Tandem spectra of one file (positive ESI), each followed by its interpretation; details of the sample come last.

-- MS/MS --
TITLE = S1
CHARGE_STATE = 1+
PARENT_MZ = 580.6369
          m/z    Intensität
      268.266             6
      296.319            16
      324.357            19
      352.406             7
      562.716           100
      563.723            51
Reads as inorganic or metal-containing ion. A better scan would help confirm this. Retention time: 1615 s.

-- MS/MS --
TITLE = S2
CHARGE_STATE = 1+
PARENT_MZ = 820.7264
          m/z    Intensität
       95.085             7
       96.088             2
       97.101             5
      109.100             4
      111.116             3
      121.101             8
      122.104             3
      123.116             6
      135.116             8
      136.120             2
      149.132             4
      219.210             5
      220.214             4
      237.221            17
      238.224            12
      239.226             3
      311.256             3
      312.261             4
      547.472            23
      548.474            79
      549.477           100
Low-mass fragments fit 135.116 C10H15+, 123.116 C9H15+, 121.101 C9H13+, 97.101 C7H13+, 95.085 C7H11+. Retention time: 1616 s.

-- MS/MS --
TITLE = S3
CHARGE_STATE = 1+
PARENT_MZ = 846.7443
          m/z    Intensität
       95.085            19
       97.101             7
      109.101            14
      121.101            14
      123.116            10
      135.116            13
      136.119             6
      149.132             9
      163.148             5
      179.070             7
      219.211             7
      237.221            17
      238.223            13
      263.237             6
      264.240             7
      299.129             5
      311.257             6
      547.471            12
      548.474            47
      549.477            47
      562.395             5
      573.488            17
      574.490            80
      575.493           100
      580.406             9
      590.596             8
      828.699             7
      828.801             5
Composition C53H98NO6+; not identified further. The selected precursor is its M+2 isotope peak. Retention time: 1617 s.

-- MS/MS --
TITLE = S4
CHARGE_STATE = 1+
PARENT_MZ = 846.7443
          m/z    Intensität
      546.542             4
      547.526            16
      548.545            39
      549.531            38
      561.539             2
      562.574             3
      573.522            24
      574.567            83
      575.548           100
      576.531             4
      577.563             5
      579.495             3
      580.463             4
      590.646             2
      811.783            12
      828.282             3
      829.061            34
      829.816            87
Tentative composition C53H98NO6+. The selected precursor is its M+2 isotope peak. Retention time: 1617 s.

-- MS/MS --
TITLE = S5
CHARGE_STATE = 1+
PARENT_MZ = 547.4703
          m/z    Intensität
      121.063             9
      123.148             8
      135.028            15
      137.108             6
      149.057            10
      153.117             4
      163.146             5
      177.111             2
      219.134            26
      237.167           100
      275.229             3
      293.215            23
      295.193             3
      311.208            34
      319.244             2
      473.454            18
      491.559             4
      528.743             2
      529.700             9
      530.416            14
Composition C35H63O4+; not identified further. A better scan would help confirm this. Much of the strong signal is not assigned to this ion. Retention time: 1618 s.

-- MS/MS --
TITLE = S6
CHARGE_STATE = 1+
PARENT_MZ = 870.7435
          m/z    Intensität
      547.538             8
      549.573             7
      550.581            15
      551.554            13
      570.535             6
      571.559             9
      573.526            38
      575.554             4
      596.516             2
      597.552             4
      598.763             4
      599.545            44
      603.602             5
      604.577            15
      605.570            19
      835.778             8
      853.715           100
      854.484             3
Tentative composition C55H98NO6+. The selected precursor is its M+2 isotope peak. Retention time: 1619 s.

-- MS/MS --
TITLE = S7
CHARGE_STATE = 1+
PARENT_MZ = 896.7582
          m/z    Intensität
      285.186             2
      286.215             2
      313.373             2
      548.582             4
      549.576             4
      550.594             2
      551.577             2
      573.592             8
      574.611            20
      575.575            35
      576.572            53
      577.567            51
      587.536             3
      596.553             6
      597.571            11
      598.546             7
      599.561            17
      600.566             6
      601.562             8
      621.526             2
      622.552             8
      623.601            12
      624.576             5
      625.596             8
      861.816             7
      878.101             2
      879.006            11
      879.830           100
Tentative composition C57H100NO6+. The selected precursor is its M+2 isotope peak. Retention time: 1621 s.

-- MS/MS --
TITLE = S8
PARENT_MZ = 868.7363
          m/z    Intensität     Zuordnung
      231.123             3
      285.184             3
      339.267             3
      521.570             3
      523.513             5
      547.514             7
      549.529            53
      569.480            32 C37H63NO3+•
      571.554             2
      573.560             4   C39H73O2+
      595.508             8   C40H67O3+
      597.557             8   C41H73O2+
      603.593           100
      623.607             3
      833.861             4
      850.910             3
      851.777            48
Tentative composition C55H98NO6+. Class: Glycerolipids. Retention time: 1622 s.

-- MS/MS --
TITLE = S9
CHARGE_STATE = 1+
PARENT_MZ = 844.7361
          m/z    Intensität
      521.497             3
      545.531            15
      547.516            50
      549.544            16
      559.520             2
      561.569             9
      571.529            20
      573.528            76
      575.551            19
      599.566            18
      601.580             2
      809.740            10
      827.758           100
Composition C53H98NO6+; not identified further. A better scan would help confirm this. Retention time: 1624 s.

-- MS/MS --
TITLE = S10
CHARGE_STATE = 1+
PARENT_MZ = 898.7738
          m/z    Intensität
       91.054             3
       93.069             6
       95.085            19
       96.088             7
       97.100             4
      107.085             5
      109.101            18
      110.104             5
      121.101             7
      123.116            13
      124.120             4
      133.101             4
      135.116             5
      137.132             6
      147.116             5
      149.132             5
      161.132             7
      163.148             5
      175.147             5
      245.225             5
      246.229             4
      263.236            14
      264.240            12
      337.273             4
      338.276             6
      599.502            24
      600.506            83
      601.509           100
Composition C57H102NO6+; not identified further. The selected precursor is its M+2 isotope peak. Retention time: 1624 s.

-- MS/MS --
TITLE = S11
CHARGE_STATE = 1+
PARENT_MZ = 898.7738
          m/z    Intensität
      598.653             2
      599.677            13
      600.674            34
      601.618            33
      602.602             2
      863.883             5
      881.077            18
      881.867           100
Tentative composition C57H102NO6+. The selected precursor is its M+2 isotope peak. Retention time: 1624 s.

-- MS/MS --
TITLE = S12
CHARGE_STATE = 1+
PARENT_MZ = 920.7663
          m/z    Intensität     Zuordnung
      269.183             3
      285.188             3
      287.170             3
      311.244             2
      337.277             4
      339.258             6
      573.556             7
      575.580            27
      597.638             6
      599.559            73   C37H75O5+
      601.568            77     C44H73+
      603.611             3
      611.558             3
      621.557            23   C43H73O2+
      623.547            23
      625.586            13
      647.611             3
      649.566             7
      885.765             9
      902.933            11
      903.851           100
Tentative composition C59H102NO6+. Class: Glycerolipids. Retention time: 1626 s.

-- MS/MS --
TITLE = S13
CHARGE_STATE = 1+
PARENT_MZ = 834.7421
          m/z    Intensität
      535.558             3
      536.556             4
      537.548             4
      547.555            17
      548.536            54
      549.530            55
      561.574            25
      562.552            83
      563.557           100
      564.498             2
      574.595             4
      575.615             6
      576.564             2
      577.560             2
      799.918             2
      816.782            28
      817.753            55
Tentative composition C52H98NO6+. The selected precursor is its M+2 isotope peak. Retention time: 1627 s.

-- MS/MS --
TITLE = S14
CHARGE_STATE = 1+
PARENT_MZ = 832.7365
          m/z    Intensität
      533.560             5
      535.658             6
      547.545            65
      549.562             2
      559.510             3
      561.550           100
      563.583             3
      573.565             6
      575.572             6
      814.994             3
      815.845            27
Tentative composition C52H98NO6+. Retention time: 1630 s.

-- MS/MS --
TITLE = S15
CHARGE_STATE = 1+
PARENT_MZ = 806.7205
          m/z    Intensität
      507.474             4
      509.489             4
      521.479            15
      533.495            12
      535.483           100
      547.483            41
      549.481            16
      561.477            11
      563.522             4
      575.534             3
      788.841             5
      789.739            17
Tentative composition C50H96NO6+. A better scan would help confirm this. Retention time: 1630 s.

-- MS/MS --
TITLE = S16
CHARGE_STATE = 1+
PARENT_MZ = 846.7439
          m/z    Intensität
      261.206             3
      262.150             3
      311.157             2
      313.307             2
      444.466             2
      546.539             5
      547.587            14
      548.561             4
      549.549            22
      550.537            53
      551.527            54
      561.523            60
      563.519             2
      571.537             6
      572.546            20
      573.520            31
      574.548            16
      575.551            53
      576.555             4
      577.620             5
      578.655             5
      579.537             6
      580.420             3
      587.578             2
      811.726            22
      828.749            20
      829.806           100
Tentative composition C53H98NO6+. The selected precursor is its M+2 isotope peak. Retention time: 1632 s.

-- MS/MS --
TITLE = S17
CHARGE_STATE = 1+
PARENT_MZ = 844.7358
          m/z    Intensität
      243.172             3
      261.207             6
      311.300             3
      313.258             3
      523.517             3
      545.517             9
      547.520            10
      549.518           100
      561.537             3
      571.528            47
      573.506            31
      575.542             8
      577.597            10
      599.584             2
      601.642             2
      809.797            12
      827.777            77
Tentative composition C53H98NO6+. Much of the strong signal is not assigned to this ion. Retention time: 1634 s.

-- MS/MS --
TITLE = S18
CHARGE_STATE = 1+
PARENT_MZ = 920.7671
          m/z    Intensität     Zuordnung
      269.173             5   C15H25O4+
      287.218             4
      313.256            13
      573.594             4    C40H77O+
      575.549            12
      597.585             7
      599.547           100
      600.234             3
      601.558            12   C43H71N+•
      621.587             3
      623.606             4
      625.661             2
      647.519            13
      664.722             4
      885.705             4
      903.061            13
      903.850            44
Tentative composition C59H102NO6+. Class: Glycerolipids. Retention time: 1636 s.

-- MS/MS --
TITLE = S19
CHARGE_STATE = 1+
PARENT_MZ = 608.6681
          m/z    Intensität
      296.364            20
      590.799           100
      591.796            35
Reads as inorganic or metal-containing ion. A better scan would help confirm this. Retention time: 1639 s.

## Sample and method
Source given for the study: soil microbial community
MS platform: LTQ Orbitrap Velos Pro
Treatment: rewetting with water to 19% gravimetric water
Method: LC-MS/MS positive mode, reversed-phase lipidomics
Material: arid grassland soil
Time: 30 min after wet-up
Data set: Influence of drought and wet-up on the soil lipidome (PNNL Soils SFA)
